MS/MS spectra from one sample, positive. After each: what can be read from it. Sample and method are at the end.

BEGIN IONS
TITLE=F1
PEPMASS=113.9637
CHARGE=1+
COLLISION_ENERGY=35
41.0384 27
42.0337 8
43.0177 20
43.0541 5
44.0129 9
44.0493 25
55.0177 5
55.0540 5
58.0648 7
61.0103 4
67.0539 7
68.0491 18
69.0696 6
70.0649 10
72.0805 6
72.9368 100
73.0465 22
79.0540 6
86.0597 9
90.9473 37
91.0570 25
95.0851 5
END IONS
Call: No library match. No formula scored well. Observed at 252 s.

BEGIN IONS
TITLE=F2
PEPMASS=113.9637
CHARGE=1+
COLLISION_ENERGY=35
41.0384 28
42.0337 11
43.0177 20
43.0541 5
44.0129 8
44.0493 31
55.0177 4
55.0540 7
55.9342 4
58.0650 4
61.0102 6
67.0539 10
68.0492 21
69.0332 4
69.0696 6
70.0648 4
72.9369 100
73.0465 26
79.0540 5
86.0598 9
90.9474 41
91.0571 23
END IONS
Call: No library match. No formula scored well. Observed at 249 s.

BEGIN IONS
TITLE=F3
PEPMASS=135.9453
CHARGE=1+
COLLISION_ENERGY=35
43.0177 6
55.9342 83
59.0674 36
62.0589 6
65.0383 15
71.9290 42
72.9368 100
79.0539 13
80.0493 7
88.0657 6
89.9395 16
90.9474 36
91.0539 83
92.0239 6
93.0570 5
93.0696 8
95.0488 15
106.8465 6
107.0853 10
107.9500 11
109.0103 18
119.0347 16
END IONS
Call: Likely iron adduct ion: FeCH4O4+. Estimated probability 0.97. Observed at 248 s.

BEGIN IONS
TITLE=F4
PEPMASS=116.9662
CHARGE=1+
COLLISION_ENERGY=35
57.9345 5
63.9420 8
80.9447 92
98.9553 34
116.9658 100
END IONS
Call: Likely inorganic or metal-containing ion. Estimated probability 0.80. Observed at 253 s.

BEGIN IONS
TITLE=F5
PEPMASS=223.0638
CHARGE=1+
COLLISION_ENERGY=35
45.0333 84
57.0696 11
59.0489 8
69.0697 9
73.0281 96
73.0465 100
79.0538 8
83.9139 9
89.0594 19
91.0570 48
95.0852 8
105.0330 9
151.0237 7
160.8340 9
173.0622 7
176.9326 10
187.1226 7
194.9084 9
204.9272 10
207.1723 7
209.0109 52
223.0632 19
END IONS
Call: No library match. No formula scored well. Low-mass fragments fit 95.0852 C7H11+, 89.0594 C4H9O2+, 79.0538 C6H7+, 73.0281 C3H5O2+, 69.0697 C5H9+, 59.0489 C3H7O+, 57.0696 C4H9+, 45.0333 C2H5O+. Often a marker: 89.0594 (polyethylene glycol unit); isomers are possible. Observed at 251 s.

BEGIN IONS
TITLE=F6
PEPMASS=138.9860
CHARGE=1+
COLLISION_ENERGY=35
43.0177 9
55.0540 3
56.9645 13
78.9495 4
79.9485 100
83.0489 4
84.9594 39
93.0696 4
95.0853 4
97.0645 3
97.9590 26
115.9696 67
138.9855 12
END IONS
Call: Likely inorganic or metal-containing ion. Estimated probability 0.80. Observed at 250 s.

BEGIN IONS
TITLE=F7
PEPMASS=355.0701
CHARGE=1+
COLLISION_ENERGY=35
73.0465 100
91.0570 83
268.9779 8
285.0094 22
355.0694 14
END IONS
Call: Likely siloxane background ion. Estimated probability 0.95. Observed at 249 s.

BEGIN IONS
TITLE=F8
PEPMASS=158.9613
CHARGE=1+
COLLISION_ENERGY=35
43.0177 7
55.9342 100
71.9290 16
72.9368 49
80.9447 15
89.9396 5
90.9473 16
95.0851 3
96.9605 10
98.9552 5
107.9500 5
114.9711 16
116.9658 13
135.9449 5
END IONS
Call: Likely inorganic or metal-containing ion. Estimated probability 0.80. Observed at 250 s.

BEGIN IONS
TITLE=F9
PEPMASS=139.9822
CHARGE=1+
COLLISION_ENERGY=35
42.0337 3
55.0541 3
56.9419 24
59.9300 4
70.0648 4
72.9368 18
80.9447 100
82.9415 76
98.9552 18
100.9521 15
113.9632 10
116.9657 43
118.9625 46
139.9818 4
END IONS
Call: Likely inorganic or metal-containing ion. Estimated probability 0.80. Observed at 250 s.

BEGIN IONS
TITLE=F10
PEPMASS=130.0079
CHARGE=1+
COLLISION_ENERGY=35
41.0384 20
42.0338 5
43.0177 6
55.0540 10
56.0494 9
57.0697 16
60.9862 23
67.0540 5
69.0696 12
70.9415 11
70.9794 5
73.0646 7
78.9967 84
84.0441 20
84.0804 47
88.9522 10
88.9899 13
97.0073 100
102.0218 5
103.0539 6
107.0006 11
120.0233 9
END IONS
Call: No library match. No formula scored well. Low-mass fragments fit 43.0177 C2H3O+. Observed at 248 s.

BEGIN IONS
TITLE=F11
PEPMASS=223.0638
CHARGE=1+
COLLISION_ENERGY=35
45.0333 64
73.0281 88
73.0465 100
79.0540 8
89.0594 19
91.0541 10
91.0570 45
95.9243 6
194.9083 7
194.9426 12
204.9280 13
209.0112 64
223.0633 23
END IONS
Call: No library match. No formula scored well. Low-mass fragments fit 91.0541 C7H7+, 89.0594 C4H9O2+, 79.0540 C6H7+, 73.0281 C3H5O2+, 45.0333 C2H5O+. Often a marker: 89.0594 (polyethylene glycol unit); isomers are possible. Observed at 248 s.

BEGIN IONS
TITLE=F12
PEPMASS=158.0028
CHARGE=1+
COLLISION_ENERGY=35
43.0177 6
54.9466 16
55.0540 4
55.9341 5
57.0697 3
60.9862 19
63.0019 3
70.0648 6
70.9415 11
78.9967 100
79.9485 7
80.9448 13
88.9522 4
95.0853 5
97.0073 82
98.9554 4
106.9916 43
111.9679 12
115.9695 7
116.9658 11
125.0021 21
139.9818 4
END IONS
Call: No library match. No formula scored well. Low-mass fragments fit 43.0177 C2H3O+. Observed at 251 s.

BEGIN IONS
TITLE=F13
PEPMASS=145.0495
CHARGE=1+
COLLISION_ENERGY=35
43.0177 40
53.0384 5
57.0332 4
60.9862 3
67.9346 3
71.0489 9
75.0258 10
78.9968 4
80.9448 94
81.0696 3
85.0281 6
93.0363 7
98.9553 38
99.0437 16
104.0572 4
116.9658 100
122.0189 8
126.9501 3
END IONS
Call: The ion is C6H9O4+. Some main peaks are unassigned, so the spectrum may be mixed. The spectrum may be mixed. Observed at 248 s.

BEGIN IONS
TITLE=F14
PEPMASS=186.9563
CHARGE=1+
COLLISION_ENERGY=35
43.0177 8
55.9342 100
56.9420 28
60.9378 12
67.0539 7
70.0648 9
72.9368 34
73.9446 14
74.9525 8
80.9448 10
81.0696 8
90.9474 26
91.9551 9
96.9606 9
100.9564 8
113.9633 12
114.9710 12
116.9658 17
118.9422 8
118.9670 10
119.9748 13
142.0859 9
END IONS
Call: Likely inorganic or metal-containing ion. Estimated probability 0.80. Observed at 252 s.

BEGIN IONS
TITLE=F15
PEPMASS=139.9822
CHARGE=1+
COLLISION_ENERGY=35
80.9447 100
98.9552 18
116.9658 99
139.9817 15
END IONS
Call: Likely inorganic or metal-containing ion. Estimated probability 0.80. Observed at 249 s.

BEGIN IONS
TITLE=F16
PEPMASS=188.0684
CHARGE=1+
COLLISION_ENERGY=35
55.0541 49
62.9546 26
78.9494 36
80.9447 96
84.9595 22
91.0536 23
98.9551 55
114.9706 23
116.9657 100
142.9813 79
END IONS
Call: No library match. No formula scored well. Low-mass fragments fit 91.0536 C7H7+, 55.0541 C4H7+. Often a marker: 91.0536 (benzyl or tropylium); isomers are possible. Observed at 250 s.

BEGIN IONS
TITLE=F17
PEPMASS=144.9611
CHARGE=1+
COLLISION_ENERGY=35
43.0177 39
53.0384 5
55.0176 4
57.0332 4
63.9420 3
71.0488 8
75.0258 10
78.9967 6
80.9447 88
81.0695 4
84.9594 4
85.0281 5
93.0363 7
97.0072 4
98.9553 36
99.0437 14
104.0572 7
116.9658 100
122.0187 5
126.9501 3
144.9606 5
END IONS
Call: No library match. No formula scored well. Neutral losses: CO to 116.9658, CH2O2 to 98.9553, CH2O2 + H2O to 80.9447. Observed at 249 s.

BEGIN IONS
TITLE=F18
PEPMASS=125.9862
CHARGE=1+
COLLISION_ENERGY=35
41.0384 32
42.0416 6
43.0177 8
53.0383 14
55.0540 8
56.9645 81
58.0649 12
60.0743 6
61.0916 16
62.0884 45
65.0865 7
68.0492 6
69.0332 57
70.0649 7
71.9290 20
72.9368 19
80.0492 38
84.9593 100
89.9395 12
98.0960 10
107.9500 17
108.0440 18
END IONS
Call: Likely calcium adduct ion: CaC3H4NO2+. Estimated probability 0.60. The spectrum may be mixed. Observed at 251 s.

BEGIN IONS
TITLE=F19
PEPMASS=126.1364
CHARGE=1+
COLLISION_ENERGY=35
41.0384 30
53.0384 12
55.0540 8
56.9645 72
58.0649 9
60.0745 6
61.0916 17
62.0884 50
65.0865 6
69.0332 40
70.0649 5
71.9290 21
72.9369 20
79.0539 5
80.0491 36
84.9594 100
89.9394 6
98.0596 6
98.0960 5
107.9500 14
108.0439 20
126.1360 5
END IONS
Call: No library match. No formula scored well. The spectrum may be mixed. Observed at 252 s.

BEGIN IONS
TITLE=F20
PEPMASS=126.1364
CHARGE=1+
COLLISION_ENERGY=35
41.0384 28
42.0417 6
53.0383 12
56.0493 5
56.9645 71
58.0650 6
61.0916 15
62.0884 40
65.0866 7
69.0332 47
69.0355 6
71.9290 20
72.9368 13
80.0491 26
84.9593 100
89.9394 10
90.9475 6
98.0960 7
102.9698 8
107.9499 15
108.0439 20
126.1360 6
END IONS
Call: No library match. No formula scored well. The spectrum may be mixed. Observed at 248 s.

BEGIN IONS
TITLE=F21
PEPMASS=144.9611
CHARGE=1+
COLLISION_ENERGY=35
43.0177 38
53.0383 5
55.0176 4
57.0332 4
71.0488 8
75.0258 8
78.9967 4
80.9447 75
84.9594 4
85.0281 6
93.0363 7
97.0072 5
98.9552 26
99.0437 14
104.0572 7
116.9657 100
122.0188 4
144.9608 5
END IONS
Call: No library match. No formula scored well. Neutral losses: CO to 116.9657, CH2O2 to 98.9552, CH2O2 + H2O to 80.9447. Observed at 252 s.

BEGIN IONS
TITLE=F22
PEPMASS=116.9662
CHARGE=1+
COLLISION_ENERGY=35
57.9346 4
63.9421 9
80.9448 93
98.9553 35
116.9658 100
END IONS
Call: Likely inorganic or metal-containing ion. Estimated probability 0.80. Observed at 249 s.

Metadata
Organism: Homo sapiens
Acquired on: Thermo Orbitrap Fusion Lumos Tribrid
Treatment: CD19 CAR T cell therapy
Clinical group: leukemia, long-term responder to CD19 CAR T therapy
Time: day 28 after CAR T infusion
Material: bone marrow serum
Method: reversed-phase positive
This injection: sample source: Bone marrow serum
Data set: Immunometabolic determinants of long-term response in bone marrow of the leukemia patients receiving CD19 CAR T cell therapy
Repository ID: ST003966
